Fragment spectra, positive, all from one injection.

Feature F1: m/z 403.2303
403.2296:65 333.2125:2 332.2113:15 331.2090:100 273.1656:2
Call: Ion C18H36NaO8+, likely [M+Na]+ of C18H36O8; structure open. RT = 257 s.
Structure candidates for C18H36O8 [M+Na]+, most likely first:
- CC(O)COC(C)COC(C)COC(C)COC(C)COCCC(=O)O, p=0.30
- CCC(C)COCCOCCOCCOCCOCCOCCC(=O)O, p=0.12
- CC(O)COC(C)COC(C)COC(C)COC(C)COC(C)C(=O)O (in silico), p=0.03
- none of these, p=0.55

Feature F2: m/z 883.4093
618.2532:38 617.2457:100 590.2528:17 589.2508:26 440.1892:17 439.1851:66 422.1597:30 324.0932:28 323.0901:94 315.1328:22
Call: Tentatively Velpatasvir, COCC1CC(c2ncc(-c3ccc4c(c3)COc3cc5c(ccc6nc(C7CCC(C)N7C(=O)C(NC(=O)OC)C(C)C)[nH]c65)cc3-4)[nH]2)N(C(=O)C(NC(=O)OC)c2ccccc2)C1 (C49H54N8O8, [M+H]+). This ion alone may not settle the call. RT = 259 s

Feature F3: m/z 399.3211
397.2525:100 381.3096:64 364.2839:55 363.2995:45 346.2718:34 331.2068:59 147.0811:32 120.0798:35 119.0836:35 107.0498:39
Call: Neutral losses: H2O to 381.3096, H2O + NH3 to 364.2839, 2 H2O to 363.2995. RT = 267 s

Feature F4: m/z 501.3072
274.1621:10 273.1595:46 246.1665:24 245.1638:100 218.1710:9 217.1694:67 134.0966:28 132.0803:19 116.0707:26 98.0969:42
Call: Low-mass fragments fit 134.0966 C9H12N+, 116.0707 C5H10NO2+, 98.0969 C6H12N+. RT = 263 s

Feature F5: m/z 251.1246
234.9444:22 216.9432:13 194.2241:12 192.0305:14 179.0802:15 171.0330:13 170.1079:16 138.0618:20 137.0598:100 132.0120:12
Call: Best ion formula, uncertain: C12H20NaO4+. This scan alone may not settle the call. Much of the strong signal is not assigned to this ion. RT = 262 s

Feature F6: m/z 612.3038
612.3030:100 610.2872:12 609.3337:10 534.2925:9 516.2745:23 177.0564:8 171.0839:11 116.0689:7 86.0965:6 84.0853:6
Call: Ion C34H43N3NaO6+, likely [M+Na]+ of C34H43N3O6; structure open. This ion alone may not settle the call. RT = 258 s

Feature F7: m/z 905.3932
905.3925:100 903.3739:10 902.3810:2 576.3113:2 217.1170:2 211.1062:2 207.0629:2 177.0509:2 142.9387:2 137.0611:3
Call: Best ion formula, uncertain: C49H54N8NaO8+. This scan alone may not settle the call. RT = 260 s

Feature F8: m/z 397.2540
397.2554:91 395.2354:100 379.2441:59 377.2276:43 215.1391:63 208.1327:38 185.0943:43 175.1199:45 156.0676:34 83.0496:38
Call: Neutral losses: H2O to 379.2441. RT = 262 s

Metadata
Species: Mus musculus
Mass spectrometer: maXis
Material: feces
Time: day of treatment: d3
Treatment stage: Treatment
Treatment: GOS in drinking water
Method: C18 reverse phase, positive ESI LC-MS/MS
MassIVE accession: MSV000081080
